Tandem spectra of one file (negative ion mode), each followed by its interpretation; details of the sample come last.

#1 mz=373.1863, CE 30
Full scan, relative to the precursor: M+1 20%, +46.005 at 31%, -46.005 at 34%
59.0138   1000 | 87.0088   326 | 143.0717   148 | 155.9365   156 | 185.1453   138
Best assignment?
Best ion formula, uncertain: C18H29O8-. Confidence 0.85. Observed at 1062 s.
Fragment ions: m/z 59.0138 C2H3O2- | m/z 87.0088 C3H3O3- | m/z 143.0717 C7H11O3-

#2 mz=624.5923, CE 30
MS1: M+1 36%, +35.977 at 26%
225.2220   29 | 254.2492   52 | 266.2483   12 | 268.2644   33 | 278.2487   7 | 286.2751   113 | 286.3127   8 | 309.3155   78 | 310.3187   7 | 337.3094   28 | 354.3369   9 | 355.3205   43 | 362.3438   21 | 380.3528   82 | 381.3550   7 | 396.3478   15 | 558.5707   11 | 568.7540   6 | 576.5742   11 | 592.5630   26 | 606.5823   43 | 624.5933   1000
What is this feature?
Likely formula C39H79NO4 ([M-H]-, ion C39H78NO4-). Confidence 0.99. Observed at 1062 s.
Fragment ions: m/z 225.2220 C15H29O- | m/z 254.2492 C16H32NO- | m/z 266.2483 C17H32NO- | m/z 268.2644 C17H34NO- | m/z 278.2487 C18H32NO- | m/z 286.2751 C17H36NO2- | m/z 309.3155 C21H41O- | m/z 354.3369 C22H44NO2- | m/z 380.3528 C24H46NO2- | m/z 396.3478 C24H46NO3- | m/z 606.5823 C39H76NO3- | m/z 624.5933 C39H78NO4- precursor

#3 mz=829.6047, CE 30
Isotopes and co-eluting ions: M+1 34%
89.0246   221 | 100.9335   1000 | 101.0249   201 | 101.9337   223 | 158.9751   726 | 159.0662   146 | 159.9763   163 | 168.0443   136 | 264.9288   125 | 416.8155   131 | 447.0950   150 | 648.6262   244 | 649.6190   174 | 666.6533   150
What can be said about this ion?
No confident match or formula. Observed at 1062 s.

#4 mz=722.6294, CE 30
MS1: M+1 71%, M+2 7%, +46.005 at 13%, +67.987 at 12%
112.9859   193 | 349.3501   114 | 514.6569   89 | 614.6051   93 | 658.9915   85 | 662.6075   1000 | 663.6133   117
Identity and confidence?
A weak lead: Cer 42:2;O3, C42H81NO4, [M+CH3COO]-. This scan alone may not settle the call. Confidence 0.67. Observed at 1062 s.
Fragment ions: m/z 662.6075 C42H80NO4-

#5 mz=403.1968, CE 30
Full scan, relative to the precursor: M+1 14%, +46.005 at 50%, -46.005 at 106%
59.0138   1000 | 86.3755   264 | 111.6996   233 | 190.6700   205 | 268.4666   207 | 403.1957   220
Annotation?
The ion is C19H31O9-. This scan alone may not settle the call. Confidence 0.96. Observed at 1062 s.
Fragment ions: m/z 59.0138 C2H3O2- | m/z 403.1957 C19H31O9- precursor

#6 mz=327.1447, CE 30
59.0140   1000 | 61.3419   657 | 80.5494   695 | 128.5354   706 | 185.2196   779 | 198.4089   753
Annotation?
Best ion formula, uncertain: C16H23O7-. This scan alone may not settle the call. The spectrum may be mixed. Observed at 1062 s.

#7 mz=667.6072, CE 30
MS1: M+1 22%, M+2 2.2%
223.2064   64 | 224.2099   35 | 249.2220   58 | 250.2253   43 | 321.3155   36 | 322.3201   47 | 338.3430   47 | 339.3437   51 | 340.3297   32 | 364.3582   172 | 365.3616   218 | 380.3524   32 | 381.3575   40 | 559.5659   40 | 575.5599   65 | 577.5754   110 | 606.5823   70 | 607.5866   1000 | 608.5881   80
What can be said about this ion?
The ion is C41H80NO5-. What was isolated is the M+1 isotope of that ion. Observed at 1063 s.

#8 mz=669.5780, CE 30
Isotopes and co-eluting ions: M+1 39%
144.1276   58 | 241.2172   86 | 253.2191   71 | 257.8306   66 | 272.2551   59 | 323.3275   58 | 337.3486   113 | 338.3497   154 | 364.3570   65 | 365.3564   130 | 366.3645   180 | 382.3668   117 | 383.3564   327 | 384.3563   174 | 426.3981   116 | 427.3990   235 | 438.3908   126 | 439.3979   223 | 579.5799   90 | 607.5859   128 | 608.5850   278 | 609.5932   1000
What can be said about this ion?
Candidate ion formulas, none certain: C39H77N2O6- (23% of fragment height). Observed at 1063 s.

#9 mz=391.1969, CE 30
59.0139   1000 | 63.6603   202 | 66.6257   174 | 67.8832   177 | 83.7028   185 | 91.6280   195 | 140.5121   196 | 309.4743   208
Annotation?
The ion is C18H31O9-. This scan alone may not settle the call. Much of the strong signal is not assigned to this ion. The spectrum may be mixed. Observed at 1064 s.

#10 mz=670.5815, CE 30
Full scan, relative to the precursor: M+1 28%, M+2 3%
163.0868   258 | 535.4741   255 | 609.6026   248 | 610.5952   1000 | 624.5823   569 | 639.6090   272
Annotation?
Likely inorganic or metal-containing ion. Confidence 0.65. Observed at 1064 s.

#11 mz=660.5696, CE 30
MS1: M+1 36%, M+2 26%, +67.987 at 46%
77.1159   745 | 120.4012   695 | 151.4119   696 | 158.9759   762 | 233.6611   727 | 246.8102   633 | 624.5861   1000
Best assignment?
The ion is C39H79ClNO4-. This ion alone may not settle the call. Much of the strong signal is not assigned to this ion. Observed at 1064 s.

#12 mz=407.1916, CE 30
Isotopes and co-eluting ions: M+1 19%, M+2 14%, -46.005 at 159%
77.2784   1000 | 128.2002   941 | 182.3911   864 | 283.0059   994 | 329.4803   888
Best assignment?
Best ion formula, uncertain: C18H31O10-. This scan alone may not settle the call. Much of the strong signal is not assigned to this ion. Observed at 1064 s.

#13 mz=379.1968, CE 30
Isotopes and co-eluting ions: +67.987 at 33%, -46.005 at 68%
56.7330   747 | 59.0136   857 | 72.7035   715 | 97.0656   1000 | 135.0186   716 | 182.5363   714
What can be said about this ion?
The ion is C17H31O9-. This ion alone may not settle the call. Much of the strong signal is not assigned to this ion. Observed at 1064 s.

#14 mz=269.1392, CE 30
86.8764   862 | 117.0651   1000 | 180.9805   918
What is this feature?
Best ion formula, uncertain: C14H21O5-. This scan alone may not settle the call. The spectrum may be mixed. Observed at 1064 s.

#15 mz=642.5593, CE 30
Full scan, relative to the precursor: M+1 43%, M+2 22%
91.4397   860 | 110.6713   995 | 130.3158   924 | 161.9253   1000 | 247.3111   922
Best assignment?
The ion is C39H77ClNO3-. This ion alone may not settle the call. Much of the strong signal is not assigned to this ion. Observed at 1065 s.

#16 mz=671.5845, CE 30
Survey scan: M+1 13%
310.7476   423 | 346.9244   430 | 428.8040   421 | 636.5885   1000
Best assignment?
Likely inorganic or metal-containing ion. Confidence 0.65. Observed at 1065 s.

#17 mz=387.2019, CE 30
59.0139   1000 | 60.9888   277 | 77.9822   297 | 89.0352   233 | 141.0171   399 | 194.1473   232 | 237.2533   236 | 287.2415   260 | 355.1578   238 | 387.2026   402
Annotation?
Best ion formula, uncertain: C19H31O8-. This scan alone may not settle the call. Much of the strong signal is not assigned to this ion. The spectrum may be mixed. Observed at 1065 s.

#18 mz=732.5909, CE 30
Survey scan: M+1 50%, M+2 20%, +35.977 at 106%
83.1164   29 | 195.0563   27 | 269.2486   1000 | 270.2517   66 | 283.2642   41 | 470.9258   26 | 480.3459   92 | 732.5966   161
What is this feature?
Likely formula C41H84NO7P ([M-H]-, ion C41H83NO7P-). Confidence 0.86. Observed at 1065 s.
Fragment ions: m/z 269.2486 C17H33O2- | m/z 283.2642 C18H35O2- | m/z 480.3459 C24H51NO6P- | m/z 732.5966 C41H83NO7P- precursor

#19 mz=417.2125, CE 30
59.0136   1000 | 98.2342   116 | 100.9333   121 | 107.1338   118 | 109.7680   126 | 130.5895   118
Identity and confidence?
The ion is C20H33O9-. This scan alone may not settle the call. Confidence 0.96. The spectrum may be mixed. Observed at 1065 s.
Fragment ions: m/z 59.0136 C2H3O2-

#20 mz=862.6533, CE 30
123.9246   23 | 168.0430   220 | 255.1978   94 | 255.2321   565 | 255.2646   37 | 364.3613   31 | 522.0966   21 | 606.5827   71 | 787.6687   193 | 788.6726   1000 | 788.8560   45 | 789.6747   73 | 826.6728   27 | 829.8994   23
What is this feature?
The ion is C47H93NO10P-. This scan alone may not settle the call. The spectrum may be mixed. Observed at 1065 s.

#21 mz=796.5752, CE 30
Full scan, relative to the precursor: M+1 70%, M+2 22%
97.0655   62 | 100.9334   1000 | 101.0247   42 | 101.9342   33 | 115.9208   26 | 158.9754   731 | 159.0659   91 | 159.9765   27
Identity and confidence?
Unassigned. Observed at 1065 s.

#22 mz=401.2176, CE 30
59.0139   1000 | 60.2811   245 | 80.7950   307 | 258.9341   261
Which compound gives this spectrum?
The ion is C20H33O8-. This scan alone may not settle the call. Confidence 0.96. The spectrum may be mixed. Observed at 1065 s.
Fragment ions: m/z 59.0139 C2H3O2-

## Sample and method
Source: Caenorhabditis elegans
Instrument: Thermo Orbitrap ID-X Tribrid
Preparation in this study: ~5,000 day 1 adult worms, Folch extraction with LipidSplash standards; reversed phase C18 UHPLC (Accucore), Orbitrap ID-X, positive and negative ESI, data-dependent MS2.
Method: negative mode lipidomics, C18
Medium: NGM plates with OP50, 51 mM NaCl
Time: day 1 adult
Genotype: wild type
Material: whole worms (day 1 adults)
Title: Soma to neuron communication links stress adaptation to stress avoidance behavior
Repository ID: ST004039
